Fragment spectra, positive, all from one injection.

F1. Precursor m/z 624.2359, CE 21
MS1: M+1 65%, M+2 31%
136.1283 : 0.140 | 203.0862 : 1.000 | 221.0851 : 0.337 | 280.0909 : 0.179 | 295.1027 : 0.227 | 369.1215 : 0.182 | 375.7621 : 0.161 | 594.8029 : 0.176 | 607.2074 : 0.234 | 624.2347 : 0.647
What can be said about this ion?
No confident match or formula. RT 0.7 min.

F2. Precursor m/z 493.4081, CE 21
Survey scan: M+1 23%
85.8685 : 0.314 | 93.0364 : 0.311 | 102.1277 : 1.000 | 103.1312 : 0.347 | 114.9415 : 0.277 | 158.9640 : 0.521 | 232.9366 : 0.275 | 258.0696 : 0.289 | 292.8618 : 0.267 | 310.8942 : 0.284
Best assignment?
Best ion formula, uncertain: C30H54NO4+. The selected precursor is its M+1 isotope peak. RT 0.6 min.

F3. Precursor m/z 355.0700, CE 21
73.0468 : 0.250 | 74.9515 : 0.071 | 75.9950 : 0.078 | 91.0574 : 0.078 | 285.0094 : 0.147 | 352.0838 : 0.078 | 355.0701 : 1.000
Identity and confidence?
Likely siloxane background ion. Confidence 0.95. RT 0.7 min.

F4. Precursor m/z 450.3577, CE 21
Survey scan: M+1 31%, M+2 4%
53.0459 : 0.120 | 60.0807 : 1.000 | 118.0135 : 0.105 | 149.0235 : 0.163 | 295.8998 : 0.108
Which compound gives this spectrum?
Best ion formula, uncertain: C27H48NO4+. Confidence 0.86. RT 0.6 min.

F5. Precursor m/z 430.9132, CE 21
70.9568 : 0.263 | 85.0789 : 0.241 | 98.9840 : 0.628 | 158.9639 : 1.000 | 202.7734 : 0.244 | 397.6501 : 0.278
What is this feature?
Likely inorganic or metal-containing ion. Confidence 0.65. The spectrum may be mixed. RT 0.6 min.

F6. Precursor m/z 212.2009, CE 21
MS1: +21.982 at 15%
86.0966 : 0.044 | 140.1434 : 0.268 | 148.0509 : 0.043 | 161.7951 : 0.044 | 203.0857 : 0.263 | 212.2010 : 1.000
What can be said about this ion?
Best ion formula, uncertain: C13H26NO+. RT 0.7 min.

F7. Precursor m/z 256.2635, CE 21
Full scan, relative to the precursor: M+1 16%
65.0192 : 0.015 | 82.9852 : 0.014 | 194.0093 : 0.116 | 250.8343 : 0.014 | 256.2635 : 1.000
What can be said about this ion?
Best ion formula, uncertain: C16H34NO+. RT 0.6 min.

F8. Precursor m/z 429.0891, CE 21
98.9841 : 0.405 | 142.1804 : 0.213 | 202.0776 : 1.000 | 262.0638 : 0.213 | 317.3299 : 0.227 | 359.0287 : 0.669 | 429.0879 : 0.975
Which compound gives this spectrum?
Likely siloxane background ion. This scan alone may not settle the call. Confidence 0.93. The spectrum may be mixed. RT 0.6 min.

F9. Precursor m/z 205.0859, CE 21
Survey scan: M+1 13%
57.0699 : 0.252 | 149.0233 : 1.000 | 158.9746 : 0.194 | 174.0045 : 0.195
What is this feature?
Losses from the precursor: C4H8 to 149.0233. Ion formula C12H13O3+; adduct and structure open. Confidence 1.00. RT 0.7 min.
Possible structures for C12H14O4 [M+H-H2O]+ (probability): Diethyl phthalate, CCOC(=O)c1ccccc1C(=O)OCC 0.30 | Monobutyl phthalate, CCCCOC(=O)c1ccccc1C(=O)O 0.06 | other 0.64

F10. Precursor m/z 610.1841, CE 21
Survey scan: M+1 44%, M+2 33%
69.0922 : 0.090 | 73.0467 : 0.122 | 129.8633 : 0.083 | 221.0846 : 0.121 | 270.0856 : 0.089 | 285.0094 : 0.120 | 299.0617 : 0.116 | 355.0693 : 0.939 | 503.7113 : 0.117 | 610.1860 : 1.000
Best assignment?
Likely siloxane background ion. This scan alone may not settle the call. Confidence 0.93. RT 0.6 min.

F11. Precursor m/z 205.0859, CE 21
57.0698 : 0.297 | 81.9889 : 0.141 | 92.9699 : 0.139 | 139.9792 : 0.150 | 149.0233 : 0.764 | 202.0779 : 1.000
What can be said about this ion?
Losses from the precursor: C4H8 to 149.0233. Best ion formula, uncertain: C12H13O3+. RT 0.5 min.

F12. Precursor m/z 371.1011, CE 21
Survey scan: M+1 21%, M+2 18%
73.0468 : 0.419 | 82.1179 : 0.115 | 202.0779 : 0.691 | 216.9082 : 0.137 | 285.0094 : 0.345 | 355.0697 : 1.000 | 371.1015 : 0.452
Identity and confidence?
Likely siloxane background ion. This scan alone may not settle the call. Confidence 0.93. RT 0.6 min.

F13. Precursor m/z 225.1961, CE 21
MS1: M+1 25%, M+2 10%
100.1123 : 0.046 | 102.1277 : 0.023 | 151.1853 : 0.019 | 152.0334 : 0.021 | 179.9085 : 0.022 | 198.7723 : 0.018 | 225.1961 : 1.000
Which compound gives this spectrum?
[M+H]+ of C13H24N2O; best candidate, uncertain: Dicyclohexylurea, O=C(NC1CCCCC1)NC1CCCCC1. RT 0.6 min.

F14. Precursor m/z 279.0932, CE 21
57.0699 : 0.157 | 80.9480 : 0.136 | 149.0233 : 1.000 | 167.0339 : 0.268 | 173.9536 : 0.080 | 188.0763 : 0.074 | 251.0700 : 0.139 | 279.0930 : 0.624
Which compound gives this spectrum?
Best ion formula, uncertain: C18H16OP+. This spectrum alone may not be enough to confirm it. Some main peaks are unassigned, so the spectrum may be mixed. The spectrum may be mixed. RT 0.6 min.

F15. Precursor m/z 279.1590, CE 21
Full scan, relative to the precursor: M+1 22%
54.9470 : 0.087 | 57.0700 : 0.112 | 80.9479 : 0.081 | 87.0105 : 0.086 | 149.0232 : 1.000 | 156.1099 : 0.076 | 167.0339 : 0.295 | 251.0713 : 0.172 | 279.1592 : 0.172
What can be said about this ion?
[M+H]+ of C16H22O4; best candidate, uncertain: MEHP, CCCCC(CC)COC(=O)c1ccccc1C(=O)O. Likely class: Benzene and substituted derivatives. Confidence 0.64. RT 0.6 min.
Possible structures for C16H22O4 [M+H]+ (probability): MEHP, CCCCC(CC)COC(=O)c1ccccc1C(=O)O 0.64 | Octyl hydrogen phthalate, CCCCCCCCOC(=O)c1ccccc1C(=O)O 0.04 | other 0.32

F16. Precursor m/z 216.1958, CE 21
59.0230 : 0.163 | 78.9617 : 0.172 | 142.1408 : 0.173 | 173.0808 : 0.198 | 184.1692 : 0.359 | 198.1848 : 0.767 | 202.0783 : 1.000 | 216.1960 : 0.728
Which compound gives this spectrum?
Losses from the precursor: H2O to 198.1848, CH4O to 184.1692. Ion formula C12H26NO2+; adduct and structure open. RT 0.5 min.

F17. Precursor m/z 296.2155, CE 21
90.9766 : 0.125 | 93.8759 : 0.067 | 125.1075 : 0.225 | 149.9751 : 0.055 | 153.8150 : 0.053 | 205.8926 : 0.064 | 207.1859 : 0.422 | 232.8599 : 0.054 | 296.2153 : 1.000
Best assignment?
Candidate ion formulas, none certain: C16H30N3S+ (42% of fragment height). The spectrum may be mixed. RT 0.7 min.

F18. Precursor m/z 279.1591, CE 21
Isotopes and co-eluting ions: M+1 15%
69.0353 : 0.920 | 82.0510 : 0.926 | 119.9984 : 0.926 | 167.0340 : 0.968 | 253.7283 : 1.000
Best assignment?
Ion formula C16H23O4+; adduct and structure open. This scan alone may not settle the call. Some main peaks are unassigned, so the spectrum may be mixed. RT 0.6 min.

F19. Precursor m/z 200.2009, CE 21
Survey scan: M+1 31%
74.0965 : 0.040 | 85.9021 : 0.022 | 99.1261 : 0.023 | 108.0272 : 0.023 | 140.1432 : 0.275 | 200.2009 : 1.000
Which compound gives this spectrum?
Likely formula C12H25NO ([M+H]+, ion C12H26NO+). Confidence 0.73. RT 0.7 min.

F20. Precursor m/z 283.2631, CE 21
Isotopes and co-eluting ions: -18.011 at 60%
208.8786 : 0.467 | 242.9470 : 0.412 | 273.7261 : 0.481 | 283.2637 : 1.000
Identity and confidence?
Best ion formula, uncertain: C18H35O2+. RT 0.7 min.

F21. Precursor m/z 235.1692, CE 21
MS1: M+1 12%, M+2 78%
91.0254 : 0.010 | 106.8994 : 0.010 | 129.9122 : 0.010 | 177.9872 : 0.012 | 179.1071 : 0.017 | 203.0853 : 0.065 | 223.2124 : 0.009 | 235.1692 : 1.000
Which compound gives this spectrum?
Losses from the precursor: C4H8 to 179.1071. Best ion formula, uncertain: C15H23O2+. This scan alone may not settle the call. RT 0.6 min.

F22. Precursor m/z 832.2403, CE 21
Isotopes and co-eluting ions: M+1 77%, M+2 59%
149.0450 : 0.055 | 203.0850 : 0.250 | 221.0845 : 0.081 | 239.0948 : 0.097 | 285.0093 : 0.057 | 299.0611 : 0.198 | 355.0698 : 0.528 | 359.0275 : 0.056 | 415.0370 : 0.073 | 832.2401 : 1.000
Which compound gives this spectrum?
Likely siloxane background ion. Confidence 0.95. RT 0.6 min.

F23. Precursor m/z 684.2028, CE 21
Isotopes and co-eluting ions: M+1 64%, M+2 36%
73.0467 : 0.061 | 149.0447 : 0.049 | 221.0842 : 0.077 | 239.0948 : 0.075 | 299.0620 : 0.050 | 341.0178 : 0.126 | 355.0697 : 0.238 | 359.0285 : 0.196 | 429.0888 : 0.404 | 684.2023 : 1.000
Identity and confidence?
Likely siloxane background ion. Confidence 0.95. RT 0.6 min.

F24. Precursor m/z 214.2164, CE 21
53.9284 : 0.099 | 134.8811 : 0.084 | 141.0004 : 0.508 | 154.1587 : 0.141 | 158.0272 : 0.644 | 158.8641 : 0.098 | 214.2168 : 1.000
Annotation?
Best ion formula, uncertain: C13H28NO+. The spectrum may be mixed. RT 0.6 min.

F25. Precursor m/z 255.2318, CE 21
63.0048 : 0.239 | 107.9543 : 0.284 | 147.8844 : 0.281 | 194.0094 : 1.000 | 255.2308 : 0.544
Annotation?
Best ion formula, uncertain: C16H31O2+. Some main peaks are unassigned, so the spectrum may be mixed. RT 0.6 min.

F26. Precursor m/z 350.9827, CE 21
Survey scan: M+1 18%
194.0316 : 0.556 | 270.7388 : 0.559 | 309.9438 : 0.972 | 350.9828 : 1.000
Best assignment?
Likely inorganic or metal-containing ion. This scan alone may not settle the call. Confidence 0.78. RT 0.6 min.

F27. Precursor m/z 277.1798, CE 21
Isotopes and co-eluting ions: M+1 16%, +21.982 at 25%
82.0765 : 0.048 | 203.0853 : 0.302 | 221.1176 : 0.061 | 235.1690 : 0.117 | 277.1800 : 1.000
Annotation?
Losses from the precursor: C2H2O to 235.1690, C4H8 to 221.1176. Best ion formula, uncertain: C17H25O3+. RT 0.7 min.

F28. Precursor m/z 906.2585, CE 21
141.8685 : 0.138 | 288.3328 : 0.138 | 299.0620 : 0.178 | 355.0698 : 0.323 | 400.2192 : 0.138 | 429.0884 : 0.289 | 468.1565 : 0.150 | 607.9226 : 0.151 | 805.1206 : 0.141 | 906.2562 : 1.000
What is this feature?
Likely siloxane background ion. This scan alone may not settle the call. Confidence 0.93. RT 0.7 min.

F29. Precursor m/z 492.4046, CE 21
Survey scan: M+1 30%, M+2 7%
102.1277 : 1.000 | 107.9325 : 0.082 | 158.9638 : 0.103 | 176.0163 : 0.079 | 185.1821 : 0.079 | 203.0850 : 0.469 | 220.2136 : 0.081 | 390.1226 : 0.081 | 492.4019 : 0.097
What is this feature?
Tentatively CCCCCCNC(=O)CCC(C)C1CCC2C3C(O)CC4CC(O)CCC4(C)C3CC(O)C12C or a related isomer (C30H53NO4, [M+H]+). This scan alone may not settle the call. Confidence 0.57. RT 0.6 min.
Possible structures for C30H53NO4 [M+H]+ (probability): CCCCCCNC(=O)CCC(C)C1CCC2C3C(O)CC4CC(O)CCC4(C)C3CC(O)C12C 0.30 | CCCCCCNC(=O)CCC(C)C1CCC2C3C(O)C(O)C4CC(O)CCC4(C)C3CCC12C (in silico) 0.03 | other 0.67

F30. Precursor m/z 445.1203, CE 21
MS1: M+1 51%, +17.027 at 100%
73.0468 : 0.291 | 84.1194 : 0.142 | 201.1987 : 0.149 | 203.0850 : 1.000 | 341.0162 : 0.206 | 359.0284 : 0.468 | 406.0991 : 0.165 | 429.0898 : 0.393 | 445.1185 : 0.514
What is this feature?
Likely siloxane background ion. Confidence 0.95. RT 0.6 min.

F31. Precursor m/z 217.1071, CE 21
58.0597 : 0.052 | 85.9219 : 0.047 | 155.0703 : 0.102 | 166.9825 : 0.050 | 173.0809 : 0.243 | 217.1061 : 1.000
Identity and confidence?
Candidate ion formulas, none certain: C10H17O5+ (55% of fragment height). RT 0.7 min.

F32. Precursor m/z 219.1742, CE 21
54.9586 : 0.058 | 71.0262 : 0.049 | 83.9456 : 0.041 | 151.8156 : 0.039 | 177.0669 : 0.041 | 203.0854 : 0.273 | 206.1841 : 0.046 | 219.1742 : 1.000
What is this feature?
Ion formula C15H23O+; adduct and structure open. This scan alone may not settle the call. RT 0.7 min.

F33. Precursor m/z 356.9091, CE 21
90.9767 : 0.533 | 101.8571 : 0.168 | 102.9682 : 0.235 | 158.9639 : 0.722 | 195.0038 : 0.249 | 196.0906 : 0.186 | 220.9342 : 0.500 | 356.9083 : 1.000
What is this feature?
Likely inorganic or metal-containing ion. Confidence 0.80. RT 0.7 min.

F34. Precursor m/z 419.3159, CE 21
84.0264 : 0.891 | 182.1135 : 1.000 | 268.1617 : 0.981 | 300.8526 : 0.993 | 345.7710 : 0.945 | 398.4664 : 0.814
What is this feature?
Best ion formula, uncertain: C26H43O4+. This scan alone may not settle the call. Some main peaks are unassigned, so the spectrum may be mixed. RT 0.6 min.

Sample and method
Species: Homo sapiens; human cytomegalovirus
MS platform: Thermo Orbitrap Exploris 240
Study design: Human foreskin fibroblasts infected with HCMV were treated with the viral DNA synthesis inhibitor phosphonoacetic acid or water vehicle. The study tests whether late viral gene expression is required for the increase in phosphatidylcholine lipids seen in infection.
This injection: strain: primary human foreskin fibroblasts (HFF); time: 72 hours post infection; treatment: HCMV infection with vehicle (water); material: cultured primary fibroblast cells; method: positive mode, reversed phase C18
Study: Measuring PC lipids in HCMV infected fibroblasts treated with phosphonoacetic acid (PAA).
